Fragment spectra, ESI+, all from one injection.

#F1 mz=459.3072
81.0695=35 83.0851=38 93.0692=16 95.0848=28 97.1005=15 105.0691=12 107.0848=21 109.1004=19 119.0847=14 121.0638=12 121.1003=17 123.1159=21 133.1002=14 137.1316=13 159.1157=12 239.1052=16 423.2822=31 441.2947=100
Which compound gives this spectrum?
Ion formula C28H43O5+; adduct and structure open. Estimated probability 0.98. Elutes at 10.5 min.
Fragment ions: m/z 239.1052 C16H15O2+; m/z 159.1157 C12H15+; m/z 137.1316 C10H17+; m/z 133.1002 C10H13+; m/z 123.1159 C9H15+; m/z 121.1003 C9H13+; m/z 121.0638 C8H9O+; m/z 119.0847 C9H11+; m/z 109.1004 C8H13+; m/z 107.0848 C8H11+; m/z 105.0691 C8H9+; m/z 97.1005 C7H13+; m/z 95.0848 C7H11+; m/z 93.0692 C7H9+; m/z 83.0851 C6H11+; m/z 81.0695 C6H9+

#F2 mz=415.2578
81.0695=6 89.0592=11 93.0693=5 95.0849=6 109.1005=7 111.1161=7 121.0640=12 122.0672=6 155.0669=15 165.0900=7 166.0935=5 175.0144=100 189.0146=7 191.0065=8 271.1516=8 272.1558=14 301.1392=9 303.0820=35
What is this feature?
Low-mass fragments fit 165.0900 C10H13O2+, 121.0640 C8H9O+, 111.1161 C8H15+, 109.1005 C8H13+, 95.0849 C7H11+, 93.0693 C7H9+, 89.0592 C4H9O2+, 81.0695 C6H9+. Formula: undetermined. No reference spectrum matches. Elutes at 10.6 min.

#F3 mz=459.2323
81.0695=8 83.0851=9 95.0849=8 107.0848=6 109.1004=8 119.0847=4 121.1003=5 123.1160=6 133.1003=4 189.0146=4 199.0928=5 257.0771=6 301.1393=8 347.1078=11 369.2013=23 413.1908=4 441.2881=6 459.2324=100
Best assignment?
Ion formula probably C24H36NaO7+. Estimated probability 0.82. Elutes at 10.7 min.
Fragment ions: m/z 459.2324 C24H36NaO7+ (precursor); m/z 413.1908 C22H30NaO6+; m/z 369.2013 C21H30NaO4+; m/z 347.1078 C16H20NaO7+; m/z 301.1393 C16H22NaO4+; m/z 257.0771 C13H14NaO4+; m/z 199.0928 C8H16NaO4+; m/z 189.0146 C8H6NaO4+; m/z 133.1003 C10H13+; m/z 123.1160 C9H15+; m/z 121.1003 C9H13+; m/z 119.0847 C9H11+; m/z 109.1004 C8H13+; m/z 107.0848 C8H11+; m/z 95.0849 C7H11+; m/z 83.0851 C6H11+; m/z 81.0695 C6H9+

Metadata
Source given for the study: environmental samples
Acquired on: Q Exactive
Preparation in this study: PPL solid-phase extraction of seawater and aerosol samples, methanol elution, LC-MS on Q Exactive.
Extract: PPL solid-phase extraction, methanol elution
Time: bloom 2B
Dataset: IIN - MART2018 Sea Spray Aerosol
Keywords: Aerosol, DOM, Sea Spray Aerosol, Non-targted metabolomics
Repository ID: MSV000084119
